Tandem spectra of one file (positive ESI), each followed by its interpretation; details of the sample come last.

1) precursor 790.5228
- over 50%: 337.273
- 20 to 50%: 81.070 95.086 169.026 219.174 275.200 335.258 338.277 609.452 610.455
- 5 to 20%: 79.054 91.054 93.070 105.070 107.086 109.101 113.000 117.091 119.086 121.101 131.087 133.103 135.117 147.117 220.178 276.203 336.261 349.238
Small ions: 147.117 C11H15+, 135.117 C10H15+, 119.086 C9H11+, 109.101 C8H13+, 107.086 C8H11+, 105.070 C8H9+, 95.086 C7H11+, 93.070 C7H9+, 91.054 C7H7+, 81.070 C6H9+, 79.054 C6H7+. RT = 5.8 min

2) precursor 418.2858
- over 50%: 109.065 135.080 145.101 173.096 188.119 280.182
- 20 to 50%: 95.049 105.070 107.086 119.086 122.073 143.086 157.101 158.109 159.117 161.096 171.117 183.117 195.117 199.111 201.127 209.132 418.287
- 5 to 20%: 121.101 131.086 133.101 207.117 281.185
Formula candidates: C27H36N3O+, score 0.52. The first would be C27H35N3O as [M+H]+. Assuming C27H36N3O+: main product ions: 280.182 C18H22N3+, 209.132 C16H17+, 207.117 C16H15+, 201.127 C14H17O+, 199.111 C14H15O+, 195.117 C15H15+, 183.117 C14H15+, 173.096 C12H13O+, 171.117 C13H15+, 161.096 C11H13O+, 159.117 C12H15+, 157.101 C12H13+, 145.101 C11H13+, 143.086 C11H11+, 135.080 C9H11O+, 133.101 C10H13+, 131.086 C10H11+, 119.086 C9H11+, 109.065 C7H9O+, 107.086 C8H11+, 105.070 C8H9+, 95.049 C6H7O+. RT = 5.8 min

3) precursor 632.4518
- over 50%: 211.097 [C11H15O4+]
- 20 to 50%: 81.070 [C6H9+] 93.070 [C7H9+] 95.049 [C6H7O+] 95.086 [C7H11+] 105.070 [C8H9+] 107.086 [C8H11+] 109.101 [C8H13+] 119.086 [C9H11+] 121.101 133.101 [C10H13+] 145.101 [C11H13+] 163.112 [C11H15O+] 275.200 [C18H27O2+] 291.195 [C18H27O3+] 307.226 [C19H31O3+]
- 5 to 20%: 79.054 [C6H7+] 83.086 [C6H11+] 91.054 [C7H7+] 109.065 [C7H9O+] 131.085 [C10H11+] 135.117 [C10H15+] 144.066 [C6H10NO3+] 147.117 [C11H15+] 149.096 [C10H13O+] 159.117 [C12H15+] 165.128 [C11H17O+] 271.117 [C13H19O6+]
Tentative composition C37H62NO7+. Another ion of the same compound would help confirm this. Confidence 0.63. RT = 5.8 min

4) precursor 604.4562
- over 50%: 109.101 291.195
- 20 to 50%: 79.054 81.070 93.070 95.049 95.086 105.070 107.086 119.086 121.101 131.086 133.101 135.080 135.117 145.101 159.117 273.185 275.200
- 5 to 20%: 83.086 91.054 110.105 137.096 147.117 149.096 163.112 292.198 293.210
Formula candidates: C36H62NO6+, score 0.56. The first would be C36H58O6 as [M+NH4]+. Assuming C36H62NO6+: peaks explained: 293.210 C18H29O3+, 291.195 C18H27O3+, 275.200 C18H27O2+, 273.185 C18H25O2+, 163.112 C11H15O+, 159.117 C12H15+, 149.096 C10H13O+, 147.117 C11H15+, 145.101 C11H13+, 137.096 C9H13O+, 135.117 C10H15+, 135.080 C9H11O+, 133.101 C10H13+, 131.086 C10H11+, 119.086 C9H11+, 109.101 C8H13+, 107.086 C8H11+, 105.070 C8H9+, 95.086 C7H11+, 95.049 C6H7O+, 93.070 C7H9+, 91.054 C7H7+, 83.086 C6H11+, 81.070 C6H9+, 79.054 C6H7+. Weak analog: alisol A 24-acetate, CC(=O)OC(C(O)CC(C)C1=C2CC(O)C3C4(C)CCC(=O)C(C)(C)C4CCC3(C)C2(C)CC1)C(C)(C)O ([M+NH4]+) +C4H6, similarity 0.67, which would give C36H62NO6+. RT = 5.8 min

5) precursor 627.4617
- over 50%: 308.149 [C16H22NO5+]
- 20 to 50%: 244.133 [C15H18NO2+] 309.153 568.421 [C32H58NO7+ (loss of C2H5NO)]
- 5 to 20%: 81.070 [C6H9+] 93.070 [C7H9+] 105.070 [C8H9+] 107.086 [C8H11+] 109.101 [C8H13+] 119.086 [C9H11+] 121.101 133.101 [C10H13+] 159.081 [C11H11O+] 216.139 [C14H18NO+] 219.105 [C16H13N+•] 219.174 [C15H23O+] 234.149 [C14H20NO2+] 262.143 [C15H20NO3+] 266.138 [C14H20NO4+] 275.204 280.154 [C15H22NO4+] 284.149 [C14H22NO5+] 290.138 [C16H20NO4+] 326.159 [C16H24NO6+] 335.258 [C21H35O3+] 364.212 396.275 [C22H38NO5+] 456.297 [C24H42NO7+ (loss of C10H21NO)]
Tentative composition C34H63N2O8+. A better scan would help confirm this. Confidence 0.67. RT = 5.8 min

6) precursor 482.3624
- over 50%: 136.076 [C8H10NO+] 204.138 [C13H18NO+] 222.149 [C13H20NO2+]
- 20 to 50%: 89.060 482.363 [C31H48NO3+ (precursor)]
- 5 to 20%: 95.086 [C7H11+] 97.065 [C6H9O+] 98.098 124.076 [C7H10NO+] 133.086 137.081 176.146 201.054 [C12H9O3+] 205.142 223.152
- up to 5%: 81.071 [C6H9+] 85.102 [C6H13+] 90.064 107.086 108.081 109.102 121.103 122.061 123.118 239.153 283.179
Tentative composition C31H48NO3+. Another ion of the same compound would help confirm this. Confidence 0.89. RT = 5.8 min

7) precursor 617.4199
- over 50%: 95.086 [C7H11+] 107.086 [C8H11+] 109.101 [C8H13+]
- 20 to 50%: 81.070 [C6H9+] 83.086 [C6H11+] 93.070 [C7H9+] 95.049 [C6H7O+] 105.070 [C8H9+] 109.065 [C7H9O+] 119.086 [C9H11+] 121.101 123.080 [C8H11O+] 123.117 [C9H15+] 125.060 [C7H9O2+] 131.086 [C10H11+] 133.101 [C10H13+] 135.117 [C10H15+] 145.101 [C11H13+] 147.117 [C11H15+] 157.101 [C12H13+] 159.117 [C12H15+] 163.112 [C11H15O+] 165.127 [C11H17O+] 171.117 [C13H15+] 181.122 [C11H17O2+] 221.153 [C14H21O2+]
- 5 to 20%: 135.080 [C9H11O+] 173.135
Ion C40H57O5+, likely [M+H]+ of C40H56O5; structure open. Likely class: Prenol lipids. Confidence 0.84. RT = 5.8 min

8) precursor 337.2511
- over 50%: 81.070 [C6H9+] 95.086 [C7H11+] 105.070 [C8H9+] 107.086 [C8H11+] 119.086 [C9H11+] 121.101 123.117 [C9H15+] 133.101 [C10H13+] 145.101 [C11H13+ (loss of C13H20O)] 157.101 [C12H13+ (loss of C12H20O)]
- 20 to 50%: 83.086 [C6H11+] 93.070 [C7H9+] 97.101 [C7H13+] 109.066 109.101 [C8H13+] 131.086 [C10H11+] 135.080 [C9H11O+] 135.118 143.087 147.117 [C11H15+ (loss of C13H18O)] 159.117 [C12H15+ (loss of C12H18O)] 161.098 171.119 173.133 [C13H17+ (loss of C11H16O)] 175.149 [C13H19+ (loss of C11H14O)] 183.117 [C14H15+ (loss of C10H18O)] 197.132 [C15H17+ (loss of C9H16O)] 201.167
Tentative composition C24H33O+. Confidence 0.77. RT = 5.8 min

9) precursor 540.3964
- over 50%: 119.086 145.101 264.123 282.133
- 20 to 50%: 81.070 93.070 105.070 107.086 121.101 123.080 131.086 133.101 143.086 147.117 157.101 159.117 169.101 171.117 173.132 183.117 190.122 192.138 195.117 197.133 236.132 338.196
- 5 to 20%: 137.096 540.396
Small ions: 173.132 C13H17+, 171.117 C13H15+, 169.101 C13H13+, 159.117 C12H15+, 157.101 C12H13+, 147.117 C11H15+, 145.101 C11H13+, 143.086 C11H11+, 133.101 C10H13+, 131.086 C10H11+, 119.086 C9H11+, 107.086 C8H11+, 105.070 C8H9+, 93.070 C7H9+, 81.070 C6H9+. RT = 5.8 min

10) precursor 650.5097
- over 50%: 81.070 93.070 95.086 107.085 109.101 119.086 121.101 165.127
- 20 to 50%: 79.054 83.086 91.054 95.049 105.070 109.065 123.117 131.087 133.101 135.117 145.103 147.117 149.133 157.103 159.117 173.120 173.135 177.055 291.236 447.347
Small ions: 159.117 C12H15+, 149.133 C11H17+, 147.117 C11H15+, 135.117 C10H15+, 133.101 C10H13+, 123.117 C9H15+, 119.086 C9H11+, 109.101 C8H13+, 109.065 C7H9O+, 107.085 C8H11+, 105.070 C8H9+, 95.086 C7H11+, 93.070 C7H9+, 91.054 C7H7+, 83.086 C6H11+, 81.070 C6H9+, 79.054 C6H7+. RT = 5.8 min

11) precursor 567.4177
- over 50%: 109.101 [C8H13+]
- 20 to 50%: 95.086 [C7H11+] 119.086 [C9H11+] 121.101 133.101 [C10H13+] 221.157
- 5 to 20%: 81.070 [C6H9+] 93.070 [C7H9+] 105.070 [C8H9+] 107.086 [C8H11+] 123.117 [C9H15+] 131.087 135.117 [C10H15+] 143.086 [C11H11+] 145.101 [C11H13+] 147.117 [C11H15+] 157.101 [C12H13+] 159.117 [C12H15+] 161.132 [C12H17+] 165.091 [C10H13O2+] 171.117 [C13H15+] 173.133 [C13H17+] 175.151 183.117 [C14H15+] 197.135 203.146 209.133 [C16H17+] 447.346
Ion C40H55O2+, likely [M+H]+ of C40H54O2; structure open. Confidence 0.82. RT = 5.9 min

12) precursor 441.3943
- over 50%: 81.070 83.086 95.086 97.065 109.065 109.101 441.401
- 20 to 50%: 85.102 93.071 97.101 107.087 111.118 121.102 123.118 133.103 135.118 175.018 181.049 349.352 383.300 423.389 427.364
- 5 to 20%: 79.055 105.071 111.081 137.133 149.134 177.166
Small ions: 137.133 C10H17+, 111.081 C7H11O+, 109.101 C8H13+, 105.071 C8H9+, 97.101 C7H13+, 95.086 C7H11+, 93.071 C7H9+, 85.102 C6H13+, 83.086 C6H11+, 81.070 C6H9+, 79.055 C6H7+. Formula candidates: C27H53O4+, score 0.33. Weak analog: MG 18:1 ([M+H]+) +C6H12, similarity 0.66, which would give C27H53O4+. RT = 5.9 min

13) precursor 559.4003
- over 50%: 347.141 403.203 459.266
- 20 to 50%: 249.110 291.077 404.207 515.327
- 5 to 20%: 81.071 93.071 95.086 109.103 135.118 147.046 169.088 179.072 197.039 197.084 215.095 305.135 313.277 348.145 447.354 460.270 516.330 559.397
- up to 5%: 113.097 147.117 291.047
Tentative composition C32H56NaO6+. Another ion of the same compound would help confirm this. Much of the strong signal is not assigned to this ion. RT = 5.9 min

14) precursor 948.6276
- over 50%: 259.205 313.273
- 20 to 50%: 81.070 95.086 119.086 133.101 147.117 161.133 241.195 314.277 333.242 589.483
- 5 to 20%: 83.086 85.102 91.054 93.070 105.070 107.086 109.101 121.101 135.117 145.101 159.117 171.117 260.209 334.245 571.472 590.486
Small ions: 171.117 C13H15+, 161.133 C12H17+, 159.117 C12H15+, 147.117 C11H15+, 145.101 C11H13+, 135.117 C10H15+, 133.101 C10H13+, 119.086 C9H11+, 109.101 C8H13+, 107.086 C8H11+, 105.070 C8H9+, 95.086 C7H11+, 93.070 C7H9+, 91.054 C7H7+, 85.102 C6H13+, 83.086 C6H11+, 81.070 C6H9+. RT = 5.9 min

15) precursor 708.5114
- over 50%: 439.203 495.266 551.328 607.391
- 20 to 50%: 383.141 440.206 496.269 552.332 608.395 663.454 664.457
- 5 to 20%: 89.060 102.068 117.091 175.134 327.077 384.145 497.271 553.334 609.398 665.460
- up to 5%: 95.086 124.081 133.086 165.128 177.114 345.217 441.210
Precursor loses C2H7N to 663.454. Small ions: 89.060 C4H9O2+. Formula candidates: C37H76NO7P2+, score 0.12. RT = 5.9 min

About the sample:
Organism: Zea mays
Instrument: Q-Exactive
Preparation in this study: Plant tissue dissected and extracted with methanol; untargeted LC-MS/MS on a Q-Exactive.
Material: corn plant tissue
Treatment: untreated control
Extract: methanol
Study: Corn-Bacillus Interaction V
MassIVE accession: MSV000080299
